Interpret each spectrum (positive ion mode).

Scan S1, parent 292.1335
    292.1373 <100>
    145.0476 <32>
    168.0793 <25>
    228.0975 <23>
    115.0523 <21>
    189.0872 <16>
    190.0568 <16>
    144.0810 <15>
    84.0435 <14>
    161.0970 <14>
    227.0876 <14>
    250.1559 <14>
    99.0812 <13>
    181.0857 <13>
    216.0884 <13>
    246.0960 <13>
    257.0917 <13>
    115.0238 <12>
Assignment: By mass alone: 144.0810 C10H10N+, 99.0812 C6H11O+. Ranked ion formulas (unconfirmed): C11H22N3O4S+ 0.24. tR 259 s.

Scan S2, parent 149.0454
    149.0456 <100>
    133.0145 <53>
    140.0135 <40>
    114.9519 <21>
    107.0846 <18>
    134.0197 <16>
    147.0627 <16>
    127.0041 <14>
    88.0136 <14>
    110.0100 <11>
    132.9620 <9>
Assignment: Best ion formula, uncertain: C6H13S2+. tR 232 s.

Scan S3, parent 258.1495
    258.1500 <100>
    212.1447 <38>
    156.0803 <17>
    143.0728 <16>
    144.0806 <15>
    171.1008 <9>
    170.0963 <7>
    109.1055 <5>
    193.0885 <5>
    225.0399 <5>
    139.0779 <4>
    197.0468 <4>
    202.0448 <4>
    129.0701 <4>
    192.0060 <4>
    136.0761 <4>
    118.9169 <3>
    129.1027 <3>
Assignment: Ion C16H20NO2+, likely [M+H]+ of C16H19NO2; structure open. tR 266 s.
Assigned peaks: 129.0701 = C10H9+ (C6H11NO2 lost); 136.0761 = C8H10NO+ (C8H10O lost); 143.0728 = C10H9N+•; 144.0806 = C10H10N+ (C6H10O2 lost); 156.0803 = C11H10N+ (C5H10O2 lost); 170.0963 = C12H12N+ (C4H8O2 lost); 193.0885 = C14H11N+•; 212.1447 = C15H18N+ (CH2O2 lost); 258.1500 = C16H20NO2+ (precursor)
Candidates for C16H19NO2 [M+H]+, with the chance of each: 4-methyl-2-(naphthalen-2-ylamino)pentanoic acid, CC(C)CC(Nc1ccc2ccccc2c1)C(=O)O, p=0.14; other, p=0.86

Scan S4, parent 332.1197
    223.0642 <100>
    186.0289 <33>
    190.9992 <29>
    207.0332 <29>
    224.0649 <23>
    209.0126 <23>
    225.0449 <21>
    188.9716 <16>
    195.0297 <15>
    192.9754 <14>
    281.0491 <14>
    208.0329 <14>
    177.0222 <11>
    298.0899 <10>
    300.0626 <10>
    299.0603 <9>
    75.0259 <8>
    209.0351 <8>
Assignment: Likely siloxane background ion. tR 275 s.

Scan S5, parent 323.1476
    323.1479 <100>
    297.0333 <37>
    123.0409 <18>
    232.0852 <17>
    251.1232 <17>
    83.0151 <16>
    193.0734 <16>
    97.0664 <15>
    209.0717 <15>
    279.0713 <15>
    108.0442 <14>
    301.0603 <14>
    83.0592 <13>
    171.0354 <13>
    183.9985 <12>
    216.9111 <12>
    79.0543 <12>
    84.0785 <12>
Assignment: Precursor loses C3H9NO2 to 232.0852. By mass alone: 79.0543 C6H7+. tR 241 s.

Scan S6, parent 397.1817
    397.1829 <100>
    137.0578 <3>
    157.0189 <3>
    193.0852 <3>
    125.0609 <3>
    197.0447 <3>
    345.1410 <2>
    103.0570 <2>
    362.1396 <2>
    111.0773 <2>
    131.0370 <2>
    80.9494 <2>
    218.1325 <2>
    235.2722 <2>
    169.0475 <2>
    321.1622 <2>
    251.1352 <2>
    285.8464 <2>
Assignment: Best ion formula, uncertain: C22H30NaO3S+. Another ion of the same compound would help confirm this. tR 257 s.

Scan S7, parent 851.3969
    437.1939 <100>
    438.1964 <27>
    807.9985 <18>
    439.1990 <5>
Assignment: Best ion formula, uncertain: C48H60NaO12+. tR 250 s.

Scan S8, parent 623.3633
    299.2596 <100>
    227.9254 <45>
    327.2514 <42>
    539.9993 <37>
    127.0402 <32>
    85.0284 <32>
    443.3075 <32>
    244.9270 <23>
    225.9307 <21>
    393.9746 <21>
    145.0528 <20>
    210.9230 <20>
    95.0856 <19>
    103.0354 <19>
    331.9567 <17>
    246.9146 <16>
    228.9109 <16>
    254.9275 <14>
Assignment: Precursor loses C12H20O10 to 299.2596. By mass alone: 127.0402 C6H7O3+, 95.0856 C7H11+, 85.0284 C4H5O2+. tR 266 s.

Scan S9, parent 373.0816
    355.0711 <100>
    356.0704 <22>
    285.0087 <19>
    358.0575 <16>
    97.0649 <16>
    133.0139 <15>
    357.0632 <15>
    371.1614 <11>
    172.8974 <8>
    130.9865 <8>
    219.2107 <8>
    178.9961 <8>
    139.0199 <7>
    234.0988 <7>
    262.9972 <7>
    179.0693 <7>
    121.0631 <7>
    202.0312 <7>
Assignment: Likely siloxane background ion. This scan alone may not settle the call. tR 261 s.

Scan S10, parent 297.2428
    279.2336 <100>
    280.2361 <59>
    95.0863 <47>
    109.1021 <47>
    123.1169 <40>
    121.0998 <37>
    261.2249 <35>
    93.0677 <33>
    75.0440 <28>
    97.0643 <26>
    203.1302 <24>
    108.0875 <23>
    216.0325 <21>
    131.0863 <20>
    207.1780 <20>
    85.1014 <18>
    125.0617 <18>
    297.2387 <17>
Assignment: The ion is C18H33O3+. Much of the strong signal is not assigned to this ion. tR 256 s.

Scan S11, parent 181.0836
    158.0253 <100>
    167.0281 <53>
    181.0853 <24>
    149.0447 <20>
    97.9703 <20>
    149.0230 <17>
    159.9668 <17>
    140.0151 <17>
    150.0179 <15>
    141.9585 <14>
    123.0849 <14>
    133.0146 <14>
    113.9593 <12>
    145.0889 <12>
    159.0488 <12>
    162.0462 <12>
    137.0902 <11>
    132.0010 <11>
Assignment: Best ion formula, uncertain: C8H14NaO3+. This spectrum alone may not be enough to confirm it. Much of the strong signal is not assigned to this ion. tR 239 s.

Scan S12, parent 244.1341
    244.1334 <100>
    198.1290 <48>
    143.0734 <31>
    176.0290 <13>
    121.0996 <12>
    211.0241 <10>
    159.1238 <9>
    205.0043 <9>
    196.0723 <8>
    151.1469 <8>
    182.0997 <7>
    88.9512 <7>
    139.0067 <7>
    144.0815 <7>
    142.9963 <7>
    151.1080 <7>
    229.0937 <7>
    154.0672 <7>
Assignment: Ion C15H18NO2+, likely [M+H]+ of C15H17NO2; structure open. tR 247 s.

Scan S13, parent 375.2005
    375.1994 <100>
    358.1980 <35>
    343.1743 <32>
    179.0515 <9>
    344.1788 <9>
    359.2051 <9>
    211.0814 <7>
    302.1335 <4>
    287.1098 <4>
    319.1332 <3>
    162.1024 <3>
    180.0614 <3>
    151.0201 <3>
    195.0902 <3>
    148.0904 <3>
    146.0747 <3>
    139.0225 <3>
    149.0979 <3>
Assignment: Reads as iron adduct ion (FeC18H38NOCl+). tR 254 s.

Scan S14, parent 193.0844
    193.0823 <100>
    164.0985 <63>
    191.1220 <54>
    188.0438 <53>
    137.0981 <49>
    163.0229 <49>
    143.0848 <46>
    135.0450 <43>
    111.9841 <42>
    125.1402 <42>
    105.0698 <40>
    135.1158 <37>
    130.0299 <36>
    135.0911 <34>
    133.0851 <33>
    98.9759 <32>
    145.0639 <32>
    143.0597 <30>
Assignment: By mass alone: 105.0698 C8H9+. tR 264 s.

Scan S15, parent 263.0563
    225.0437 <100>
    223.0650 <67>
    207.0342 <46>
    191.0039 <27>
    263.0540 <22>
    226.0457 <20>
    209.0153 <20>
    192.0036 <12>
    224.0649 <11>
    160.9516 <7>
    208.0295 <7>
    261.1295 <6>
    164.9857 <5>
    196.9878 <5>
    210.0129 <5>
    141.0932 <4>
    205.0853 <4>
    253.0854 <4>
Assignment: Likely siloxane background ion. tR 233 s.

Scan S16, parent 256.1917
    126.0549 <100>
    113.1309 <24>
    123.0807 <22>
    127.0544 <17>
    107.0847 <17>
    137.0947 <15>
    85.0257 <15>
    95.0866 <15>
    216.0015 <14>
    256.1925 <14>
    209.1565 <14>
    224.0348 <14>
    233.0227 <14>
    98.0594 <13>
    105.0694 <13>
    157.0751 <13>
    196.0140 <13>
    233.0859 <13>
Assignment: Best ion formula, uncertain: C14H26NO3+. tR 244 s.

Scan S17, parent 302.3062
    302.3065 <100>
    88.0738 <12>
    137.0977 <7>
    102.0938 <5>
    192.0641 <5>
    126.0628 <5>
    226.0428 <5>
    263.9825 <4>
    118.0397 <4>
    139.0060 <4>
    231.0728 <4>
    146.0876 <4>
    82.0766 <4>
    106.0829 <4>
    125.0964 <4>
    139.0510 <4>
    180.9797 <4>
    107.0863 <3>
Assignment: Best ion formula, uncertain: C18H40NO2+. tR 254 s.

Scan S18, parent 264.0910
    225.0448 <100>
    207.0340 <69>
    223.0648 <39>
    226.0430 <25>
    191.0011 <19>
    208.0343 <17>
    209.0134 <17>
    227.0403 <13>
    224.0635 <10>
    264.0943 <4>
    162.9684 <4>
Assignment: Likely siloxane background ion. tR 234 s.

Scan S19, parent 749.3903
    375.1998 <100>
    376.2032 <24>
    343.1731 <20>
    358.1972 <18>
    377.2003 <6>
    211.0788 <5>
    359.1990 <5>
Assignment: Best ion formula, uncertain: C44H61O6S2+. Another ion of the same compound would help confirm this. tR 255 s.
Assigned peaks: 211.0788 = C11H15O2S+; 343.1731 = C21H27O2S+; 358.1972 = C22H30O2S+•; 375.1998 = C22H31O3S+; 377.2003 = C18H33O6S+

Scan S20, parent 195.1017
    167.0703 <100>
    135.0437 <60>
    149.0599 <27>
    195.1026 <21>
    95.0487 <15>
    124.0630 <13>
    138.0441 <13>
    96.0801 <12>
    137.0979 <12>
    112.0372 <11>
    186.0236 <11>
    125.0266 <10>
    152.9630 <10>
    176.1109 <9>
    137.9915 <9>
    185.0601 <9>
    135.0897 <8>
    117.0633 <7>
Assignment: Ion C11H15O3+, likely [M+H]+ of C11H14O3; structure open. tR 252 s.
Assigned peaks: 95.0487 = C6H7O+ (C5H8O2 lost); 135.0437 = C8H7O2+ (C3H8O lost); 149.0599 = C9H9O2+ (C2H6O lost); 167.0703 = C9H11O3+ (C2H4 lost); 195.1026 = C11H15O3+ (precursor)

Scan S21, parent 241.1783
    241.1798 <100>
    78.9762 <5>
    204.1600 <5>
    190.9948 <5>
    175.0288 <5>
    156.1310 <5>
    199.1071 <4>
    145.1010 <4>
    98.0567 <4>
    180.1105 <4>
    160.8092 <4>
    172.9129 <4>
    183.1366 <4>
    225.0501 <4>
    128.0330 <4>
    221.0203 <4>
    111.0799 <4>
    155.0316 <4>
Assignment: Unknown. tR 266 s.

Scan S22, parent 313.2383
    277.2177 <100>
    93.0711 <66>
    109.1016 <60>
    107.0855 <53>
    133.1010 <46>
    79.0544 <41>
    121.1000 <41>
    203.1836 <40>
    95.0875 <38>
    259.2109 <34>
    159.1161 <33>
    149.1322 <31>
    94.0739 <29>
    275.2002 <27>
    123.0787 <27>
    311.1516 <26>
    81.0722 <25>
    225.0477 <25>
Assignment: Precursor loses 2 H2O to 277.2177. By mass alone: 149.1322 C11H17+, 109.1016 C8H13+, 107.0855 C8H11+, 93.0711 C7H9+, 79.0544 C6H7+. tR 235 s.

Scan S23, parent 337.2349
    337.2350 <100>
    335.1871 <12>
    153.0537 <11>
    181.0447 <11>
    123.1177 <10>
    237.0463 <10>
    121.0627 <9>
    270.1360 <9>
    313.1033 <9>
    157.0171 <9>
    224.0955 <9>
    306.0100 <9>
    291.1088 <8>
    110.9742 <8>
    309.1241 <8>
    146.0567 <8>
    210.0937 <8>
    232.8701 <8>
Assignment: The ion is C18H34NaO4+. Another ion of the same compound would help confirm this. tR 249 s.

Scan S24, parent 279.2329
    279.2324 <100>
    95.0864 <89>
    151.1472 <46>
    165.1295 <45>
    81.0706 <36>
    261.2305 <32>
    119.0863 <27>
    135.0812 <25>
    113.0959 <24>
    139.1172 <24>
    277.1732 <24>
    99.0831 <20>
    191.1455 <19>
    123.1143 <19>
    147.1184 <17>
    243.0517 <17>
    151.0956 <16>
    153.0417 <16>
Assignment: The ion is C18H31O2+. tR 251 s.

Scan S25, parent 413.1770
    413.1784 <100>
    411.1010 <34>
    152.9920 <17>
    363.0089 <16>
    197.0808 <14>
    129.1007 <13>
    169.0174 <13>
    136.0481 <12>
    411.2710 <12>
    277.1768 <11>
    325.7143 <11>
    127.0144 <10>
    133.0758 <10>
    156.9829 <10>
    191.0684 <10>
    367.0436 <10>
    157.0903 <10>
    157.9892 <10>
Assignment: By mass alone: 133.0758 C8H9N2+. tR 244 s.

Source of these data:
Organism: Eggerthella lenta
MS platform: maXis
Preparation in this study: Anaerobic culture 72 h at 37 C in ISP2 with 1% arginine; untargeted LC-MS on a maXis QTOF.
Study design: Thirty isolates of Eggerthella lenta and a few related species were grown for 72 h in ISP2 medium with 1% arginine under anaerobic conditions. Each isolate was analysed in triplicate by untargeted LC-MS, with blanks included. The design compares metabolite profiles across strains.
Sample: medium: ISP2 with 1% arginine; method: maXis; setting: anaerobic, 37 C; time: 72 h; strain: 22C
Title: UCSF E lenta cultures of 30 isolates
MassIVE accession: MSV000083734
